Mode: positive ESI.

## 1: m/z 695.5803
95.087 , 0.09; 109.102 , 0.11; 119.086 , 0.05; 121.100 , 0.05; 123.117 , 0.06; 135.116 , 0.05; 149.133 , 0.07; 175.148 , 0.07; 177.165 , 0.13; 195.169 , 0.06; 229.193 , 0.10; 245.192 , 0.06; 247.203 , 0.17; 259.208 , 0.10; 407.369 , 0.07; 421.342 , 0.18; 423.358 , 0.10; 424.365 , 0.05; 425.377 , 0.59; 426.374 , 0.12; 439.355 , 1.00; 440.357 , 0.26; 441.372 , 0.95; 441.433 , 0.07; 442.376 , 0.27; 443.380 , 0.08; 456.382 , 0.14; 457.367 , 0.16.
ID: Low-mass fragments fit 109.102 C8H13+, 95.087 C7H11+. Eluted at 745 s.

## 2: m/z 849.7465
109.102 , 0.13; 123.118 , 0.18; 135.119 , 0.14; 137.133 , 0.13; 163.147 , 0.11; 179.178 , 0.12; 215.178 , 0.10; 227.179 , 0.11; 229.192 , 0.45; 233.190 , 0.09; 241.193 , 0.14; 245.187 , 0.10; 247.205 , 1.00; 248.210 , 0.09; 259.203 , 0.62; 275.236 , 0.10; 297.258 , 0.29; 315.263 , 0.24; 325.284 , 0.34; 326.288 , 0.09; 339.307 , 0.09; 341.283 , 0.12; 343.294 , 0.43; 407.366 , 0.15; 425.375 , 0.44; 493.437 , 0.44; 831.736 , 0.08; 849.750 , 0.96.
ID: Low-mass fragments fit 137.133 C10H17+, 109.102 C8H13+. Eluted at 751 s.

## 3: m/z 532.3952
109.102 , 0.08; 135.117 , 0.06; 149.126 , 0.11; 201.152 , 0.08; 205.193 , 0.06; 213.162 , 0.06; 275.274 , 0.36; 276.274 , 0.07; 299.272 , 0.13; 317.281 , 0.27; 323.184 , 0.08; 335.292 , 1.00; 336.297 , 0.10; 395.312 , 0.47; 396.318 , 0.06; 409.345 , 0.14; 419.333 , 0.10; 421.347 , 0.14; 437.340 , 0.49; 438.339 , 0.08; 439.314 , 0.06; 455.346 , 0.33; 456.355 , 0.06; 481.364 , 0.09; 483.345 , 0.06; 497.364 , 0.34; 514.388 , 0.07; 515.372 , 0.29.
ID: Ion C32H54NO5+, likely [M+NH4]+ of C32H50O5; structure open. This scan alone may not settle the call. Confidence 0.87. Eluted at 752 s.
Assigned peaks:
- m/z 109.102 C8H13+
- m/z 205.193 C15H25+
- m/z 213.162 C16H21+
- m/z 275.274 C20H35+
- m/z 299.272 C22H35+
- m/z 317.281 C22H37O+
- m/z 323.184 C18H27O5+
- m/z 335.292 C22H39O2+
- m/z 395.312 C24H43O4+
- m/z 409.345 C29H45O+
- m/z 419.333 C30H43O+
- m/z 421.347 C30H45O+
- m/z 437.340 C30H45O2+ (loss of C2H9NO3)
- m/z 438.339 C29H44NO2+ (loss of C3H10O3)
- m/z 483.345 C31H47O4+ (loss of CH7NO)
- m/z 497.364 C32H49O4+ (loss of H2O + NH3)
- m/z 514.388 C32H52NO4+ (loss of H2O)
- m/z 515.372 C32H51O5+ (loss of NH3)
Ranked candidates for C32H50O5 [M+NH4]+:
- CC(=O)OC1CCC2(C)C3=C(C(=O)CC2C1(C)C)C1(C)CCC(C(C)CC=CC(C)(C)OO)C1(C)CC3 (in silico): 0.10
- CC(=O)OC1CCC2(C)C(CCC3(C)C2C(=O)C=C2C3(C)CCC3(C)CCC(C)(C)CC23OO)C1(C)C: 0.04
- none of these: 0.86

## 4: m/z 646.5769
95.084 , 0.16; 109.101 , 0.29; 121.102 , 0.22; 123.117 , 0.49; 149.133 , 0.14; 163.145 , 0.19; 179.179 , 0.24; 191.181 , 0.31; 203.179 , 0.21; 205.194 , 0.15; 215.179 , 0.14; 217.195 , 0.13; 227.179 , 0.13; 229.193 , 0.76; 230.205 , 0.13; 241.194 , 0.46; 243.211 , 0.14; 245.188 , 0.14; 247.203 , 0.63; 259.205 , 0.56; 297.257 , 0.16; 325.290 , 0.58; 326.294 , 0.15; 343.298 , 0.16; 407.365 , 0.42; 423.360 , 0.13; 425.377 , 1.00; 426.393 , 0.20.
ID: Not annotated. Eluted at 753 s.

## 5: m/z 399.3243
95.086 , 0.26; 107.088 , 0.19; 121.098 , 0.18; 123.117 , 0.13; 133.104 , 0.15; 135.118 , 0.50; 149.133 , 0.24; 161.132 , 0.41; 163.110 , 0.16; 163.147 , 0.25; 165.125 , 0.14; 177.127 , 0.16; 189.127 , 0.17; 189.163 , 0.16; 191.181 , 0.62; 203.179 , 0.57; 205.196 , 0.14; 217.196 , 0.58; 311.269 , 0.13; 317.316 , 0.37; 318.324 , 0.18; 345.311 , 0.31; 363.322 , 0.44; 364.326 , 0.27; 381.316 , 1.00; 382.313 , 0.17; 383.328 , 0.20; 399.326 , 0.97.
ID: Ion formula probably C27H43O2+. Confidence 0.84. Eluted at 754 s.
Assigned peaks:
- m/z 95.086 C7H11+
- m/z 163.110 C11H15O+
- m/z 177.127 C12H17O+
- m/z 189.127 C13H17O+
- m/z 205.196 C15H25+
- m/z 217.196 C16H25+
- m/z 317.316 C23H41+ (loss of C4H2O2)
- m/z 345.311 C24H41O+ (loss of C3H2O)
- m/z 381.316 C27H41O+ (loss of H2O)
- m/z 399.326 C27H43O2+ precursor

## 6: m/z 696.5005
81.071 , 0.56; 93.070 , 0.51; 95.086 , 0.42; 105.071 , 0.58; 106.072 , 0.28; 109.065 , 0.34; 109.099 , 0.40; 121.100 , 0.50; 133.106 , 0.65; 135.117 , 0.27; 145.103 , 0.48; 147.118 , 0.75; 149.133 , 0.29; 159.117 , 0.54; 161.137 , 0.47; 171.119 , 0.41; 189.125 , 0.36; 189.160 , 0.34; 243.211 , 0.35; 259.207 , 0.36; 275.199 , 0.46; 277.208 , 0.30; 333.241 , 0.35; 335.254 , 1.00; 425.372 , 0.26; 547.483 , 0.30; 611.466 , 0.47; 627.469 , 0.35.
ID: Low-mass fragments fit 95.086 C7H11+, 93.070 C7H9+, 81.071 C6H9+. Eluted at 755 s.

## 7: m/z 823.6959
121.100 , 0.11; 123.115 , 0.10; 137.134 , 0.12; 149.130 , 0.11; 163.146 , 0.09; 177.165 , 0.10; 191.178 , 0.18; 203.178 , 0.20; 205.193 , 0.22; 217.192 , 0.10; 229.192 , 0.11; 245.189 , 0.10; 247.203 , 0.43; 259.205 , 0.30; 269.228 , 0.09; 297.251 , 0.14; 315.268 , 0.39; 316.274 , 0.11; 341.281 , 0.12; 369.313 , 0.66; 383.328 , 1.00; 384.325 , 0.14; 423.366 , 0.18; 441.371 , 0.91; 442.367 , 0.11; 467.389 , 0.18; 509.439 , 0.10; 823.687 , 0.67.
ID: Low-mass fragments fit 137.134 C10H17+. Eluted at 761 s.

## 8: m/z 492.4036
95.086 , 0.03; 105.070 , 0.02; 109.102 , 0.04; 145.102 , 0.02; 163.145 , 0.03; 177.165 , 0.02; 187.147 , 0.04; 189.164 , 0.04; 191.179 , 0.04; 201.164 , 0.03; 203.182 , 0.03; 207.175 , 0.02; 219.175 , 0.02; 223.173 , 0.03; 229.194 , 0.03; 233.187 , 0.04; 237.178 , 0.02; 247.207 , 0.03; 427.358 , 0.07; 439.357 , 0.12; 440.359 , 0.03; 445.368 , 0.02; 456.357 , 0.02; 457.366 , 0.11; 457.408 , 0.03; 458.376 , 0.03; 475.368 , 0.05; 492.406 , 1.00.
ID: Ion formula probably C30H54NO4+. Confidence 0.55. Eluted at 763 s.
Assigned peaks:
- m/z 95.086 C7H11+
- m/z 105.070 C8H9+
- m/z 109.102 C8H13+
- m/z 145.102 C11H13+
- m/z 187.147 C14H19+
- m/z 201.164 C15H21+
- m/z 207.175 C14H23O+
- m/z 219.175 C15H23O+
- m/z 229.194 C17H25+
- m/z 233.187 C16H25O+
- m/z 247.207 C17H27O+
- m/z 427.358 C29H47O2+ (loss of CH7NO2)
- m/z 439.357 C30H47O2+ (loss of 2 H2O + NH3)
- m/z 445.368 C29H49O3+ (loss of CH5NO)
- m/z 457.366 C30H49O3+ (loss of H2O + NH3)
- m/z 492.406 C30H54NO4+ precursor

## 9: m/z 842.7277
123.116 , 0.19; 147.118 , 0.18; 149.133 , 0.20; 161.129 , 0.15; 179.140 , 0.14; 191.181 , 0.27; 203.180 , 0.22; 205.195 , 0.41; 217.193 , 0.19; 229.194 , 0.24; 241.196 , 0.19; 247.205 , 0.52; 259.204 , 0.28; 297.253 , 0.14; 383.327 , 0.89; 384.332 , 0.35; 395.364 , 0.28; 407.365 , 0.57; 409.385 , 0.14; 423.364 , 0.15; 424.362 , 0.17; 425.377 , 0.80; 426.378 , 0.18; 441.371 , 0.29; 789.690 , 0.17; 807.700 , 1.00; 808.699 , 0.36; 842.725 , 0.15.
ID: No confident match or formula. Eluted at 764 s.

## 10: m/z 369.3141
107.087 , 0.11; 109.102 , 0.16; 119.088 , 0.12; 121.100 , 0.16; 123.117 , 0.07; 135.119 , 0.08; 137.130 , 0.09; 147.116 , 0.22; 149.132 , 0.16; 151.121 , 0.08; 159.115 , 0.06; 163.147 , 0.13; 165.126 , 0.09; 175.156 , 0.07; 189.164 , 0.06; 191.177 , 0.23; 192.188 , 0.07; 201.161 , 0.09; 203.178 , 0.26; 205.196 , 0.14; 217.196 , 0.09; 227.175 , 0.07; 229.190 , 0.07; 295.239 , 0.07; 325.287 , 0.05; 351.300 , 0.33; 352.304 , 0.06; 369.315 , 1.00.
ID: Ion formula probably C26H41O+. Confidence 0.84. Eluted at 764 s.
Assigned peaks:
- m/z 107.087 C8H11+
- m/z 109.102 C8H13+
- m/z 147.116 C11H15+
- m/z 159.115 C12H15+
- m/z 165.126 C11H17O+
- m/z 205.196 C15H25+
- m/z 217.196 C16H25+
- m/z 295.239 C22H31+ (loss of C4H10O)
- m/z 325.287 C24H37+ (loss of C2H4O)
- m/z 351.300 C26H39+ (loss of H2O)
- m/z 369.315 C26H41O+ precursor

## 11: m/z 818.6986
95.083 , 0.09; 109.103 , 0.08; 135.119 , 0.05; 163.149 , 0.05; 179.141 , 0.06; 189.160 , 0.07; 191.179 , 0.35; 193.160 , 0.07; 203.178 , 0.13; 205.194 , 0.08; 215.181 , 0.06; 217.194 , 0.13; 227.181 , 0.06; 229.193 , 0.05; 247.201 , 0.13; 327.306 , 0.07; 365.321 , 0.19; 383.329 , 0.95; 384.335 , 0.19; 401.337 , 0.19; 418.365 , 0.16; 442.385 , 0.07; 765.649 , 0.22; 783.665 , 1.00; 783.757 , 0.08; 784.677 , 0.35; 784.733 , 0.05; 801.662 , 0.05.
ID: Neutral losses: H2O + NH3 to 783.665. Eluted at 766 s.

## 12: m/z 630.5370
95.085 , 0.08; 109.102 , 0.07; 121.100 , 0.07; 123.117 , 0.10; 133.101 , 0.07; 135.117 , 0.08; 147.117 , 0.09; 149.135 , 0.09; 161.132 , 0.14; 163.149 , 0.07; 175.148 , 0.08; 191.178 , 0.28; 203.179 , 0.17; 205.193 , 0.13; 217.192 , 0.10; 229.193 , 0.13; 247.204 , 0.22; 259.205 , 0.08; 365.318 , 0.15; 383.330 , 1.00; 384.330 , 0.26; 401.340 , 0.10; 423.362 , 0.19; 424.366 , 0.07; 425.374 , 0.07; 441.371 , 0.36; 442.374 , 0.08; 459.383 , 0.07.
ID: Low-mass fragments fit 109.102 C8H13+. Eluted at 767 s.

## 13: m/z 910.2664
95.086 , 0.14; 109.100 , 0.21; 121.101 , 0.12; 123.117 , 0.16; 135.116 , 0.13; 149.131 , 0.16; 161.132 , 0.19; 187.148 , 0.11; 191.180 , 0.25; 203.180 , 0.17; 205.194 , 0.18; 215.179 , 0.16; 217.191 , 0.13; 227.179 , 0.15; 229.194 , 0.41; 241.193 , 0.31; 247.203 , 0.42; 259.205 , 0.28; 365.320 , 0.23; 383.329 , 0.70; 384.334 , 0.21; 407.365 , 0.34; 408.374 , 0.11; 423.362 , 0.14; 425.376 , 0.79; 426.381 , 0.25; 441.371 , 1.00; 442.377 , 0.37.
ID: Unknown. Eluted at 769 s.

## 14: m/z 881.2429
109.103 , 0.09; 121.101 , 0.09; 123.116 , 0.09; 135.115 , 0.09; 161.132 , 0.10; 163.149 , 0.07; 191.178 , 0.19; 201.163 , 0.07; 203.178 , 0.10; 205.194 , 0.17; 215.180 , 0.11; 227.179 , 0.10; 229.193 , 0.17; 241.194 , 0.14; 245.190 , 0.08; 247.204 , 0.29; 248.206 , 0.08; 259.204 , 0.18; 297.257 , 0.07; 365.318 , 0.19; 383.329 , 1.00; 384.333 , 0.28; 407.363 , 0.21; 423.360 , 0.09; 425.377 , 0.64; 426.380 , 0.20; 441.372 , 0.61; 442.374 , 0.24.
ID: No confident match or formula. Eluted at 769 s.

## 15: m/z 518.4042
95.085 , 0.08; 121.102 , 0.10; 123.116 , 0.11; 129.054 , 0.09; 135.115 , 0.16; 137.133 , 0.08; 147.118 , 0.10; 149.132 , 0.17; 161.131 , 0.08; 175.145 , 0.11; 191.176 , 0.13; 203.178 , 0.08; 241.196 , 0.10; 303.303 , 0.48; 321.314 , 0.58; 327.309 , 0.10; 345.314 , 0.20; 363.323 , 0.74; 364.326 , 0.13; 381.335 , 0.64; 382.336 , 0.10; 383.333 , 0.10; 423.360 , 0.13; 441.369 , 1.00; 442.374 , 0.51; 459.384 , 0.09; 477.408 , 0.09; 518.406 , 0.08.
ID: Low-mass fragments fit 137.133 C10H17+. Eluted at 771 s.

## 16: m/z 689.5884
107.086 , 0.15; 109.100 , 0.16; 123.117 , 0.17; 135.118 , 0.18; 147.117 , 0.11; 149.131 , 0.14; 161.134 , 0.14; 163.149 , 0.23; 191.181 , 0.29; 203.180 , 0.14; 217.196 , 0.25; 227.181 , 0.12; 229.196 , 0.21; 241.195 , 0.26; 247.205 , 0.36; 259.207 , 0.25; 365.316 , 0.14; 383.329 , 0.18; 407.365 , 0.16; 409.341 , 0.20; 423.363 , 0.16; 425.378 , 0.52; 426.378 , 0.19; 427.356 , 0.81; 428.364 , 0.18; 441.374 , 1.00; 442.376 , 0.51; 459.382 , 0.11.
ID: Ion formula probably C47H77O3+. Confidence 0.56. Eluted at 771 s.
Assigned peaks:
- m/z 107.086 C8H11+
- m/z 109.100 C8H13+
- m/z 147.117 C11H15+
- m/z 217.196 C16H25+
- m/z 227.181 C17H23+
- m/z 229.196 C17H25+
- m/z 241.195 C18H25+
- m/z 247.205 C17H27O+
- m/z 259.207 C18H27O+
- m/z 365.316 C27H41+
- m/z 383.329 C27H43O+
- m/z 407.365 C30H47+
- m/z 409.341 C29H45O+
- m/z 423.363 C30H47O+
- m/z 425.378 C30H49O+
- m/z 427.356 C29H47O2+
- m/z 441.374 C30H49O2+
- m/z 459.382 C30H51O3+

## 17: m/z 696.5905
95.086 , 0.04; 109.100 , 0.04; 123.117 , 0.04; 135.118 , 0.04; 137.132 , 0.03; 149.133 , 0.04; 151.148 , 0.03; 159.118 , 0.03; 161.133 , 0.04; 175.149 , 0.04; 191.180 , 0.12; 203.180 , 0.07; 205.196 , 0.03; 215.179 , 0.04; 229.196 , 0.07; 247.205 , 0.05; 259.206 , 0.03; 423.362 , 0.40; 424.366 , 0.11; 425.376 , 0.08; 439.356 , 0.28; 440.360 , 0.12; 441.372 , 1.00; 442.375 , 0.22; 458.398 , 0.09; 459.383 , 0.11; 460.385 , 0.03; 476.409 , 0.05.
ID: Ion formula probably C45H78NO4+. Confidence 0.63. Eluted at 773 s.
Assigned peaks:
- m/z 229.196 C17H25+
- m/z 247.205 C17H27O+
- m/z 423.362 C30H47O+
- m/z 425.376 C30H49O+
- m/z 439.356 C30H47O2+
- m/z 441.372 C30H49O2+
- m/z 458.398 C30H52NO2+
- m/z 459.383 C30H51O3+
- m/z 476.409 C30H54NO3+

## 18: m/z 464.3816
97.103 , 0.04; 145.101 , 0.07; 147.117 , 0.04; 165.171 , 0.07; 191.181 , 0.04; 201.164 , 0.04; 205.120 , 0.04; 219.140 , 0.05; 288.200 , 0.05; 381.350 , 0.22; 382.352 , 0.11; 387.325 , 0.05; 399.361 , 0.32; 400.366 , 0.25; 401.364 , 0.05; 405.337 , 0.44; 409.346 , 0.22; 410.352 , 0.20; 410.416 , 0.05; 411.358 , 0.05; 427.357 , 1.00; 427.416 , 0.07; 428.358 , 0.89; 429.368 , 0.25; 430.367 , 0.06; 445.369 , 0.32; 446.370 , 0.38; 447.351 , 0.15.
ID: Ranked ion formulas (unconfirmed): C27H50N3O3+ 0.72. The first would be C27H49N3O3 as [M+H]+. If C27H50N3O3+: fragment formulas: 446.370 C27H48N3O2+, 428.358 C27H46N3O+, 410.352 C27H44N3+, 405.337 C26H45O3+, 400.366 C26H46N3+, 387.325 C26H43O2+, 381.350 C23H45N2O2+, 201.164 C15H21+, 147.117 C11H15+, 145.101 C11H13+. Neutral losses: H2O to 446.370, 2 H2O to 428.358, 3 H2O to 410.352, CH2O2 + H2O to 400.366. Eluted at 774 s.

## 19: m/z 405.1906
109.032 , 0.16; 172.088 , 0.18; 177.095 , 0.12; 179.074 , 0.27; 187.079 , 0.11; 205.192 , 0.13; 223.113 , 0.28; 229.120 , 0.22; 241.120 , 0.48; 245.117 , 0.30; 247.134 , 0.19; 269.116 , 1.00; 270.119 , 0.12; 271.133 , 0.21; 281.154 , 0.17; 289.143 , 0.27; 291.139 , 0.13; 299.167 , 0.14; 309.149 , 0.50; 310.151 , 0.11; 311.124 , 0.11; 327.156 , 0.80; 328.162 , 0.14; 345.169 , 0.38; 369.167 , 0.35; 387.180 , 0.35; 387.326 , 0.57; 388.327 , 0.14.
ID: Ion C22H29O7+, likely [M+H]+ of C22H28O7; structure open. Confidence 0.83. Eluted at 779 s.
Assigned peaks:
- m/z 205.192 C15H25+
- m/z 223.113 C16H15O+
- m/z 229.120 C15H17O2+
- m/z 241.120 C16H17O2+
- m/z 245.117 C15H17O3+
- m/z 247.134 C15H19O3+
- m/z 269.116 C17H17O3+
- m/z 271.133 C17H19O3+
- m/z 281.154 C19H21O2+
- m/z 289.143 C17H21O4+
- m/z 291.139 C20H19O2+
- m/z 299.167 C19H23O3+
- m/z 309.149 C20H21O3+ (loss of C2H8O4)
- m/z 311.124 C19H19O4+ (loss of C3H10O3)
- m/z 327.156 C20H23O4+ (loss of C2H6O3)
- m/z 345.169 C20H25O5+ (loss of C2H4O2)
- m/z 369.167 C22H25O5+ (loss of 2 H2O)
- m/z 387.180 C22H27O6+ (loss of H2O)

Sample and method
Species: Euphorbia fiherenensis
Mass spectrometer: Maxis II q-TOF
Preparation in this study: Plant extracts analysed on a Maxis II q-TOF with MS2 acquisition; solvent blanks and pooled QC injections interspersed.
Study: Various plant parts
Keywords: Euphorbia, LC-MS
Accession: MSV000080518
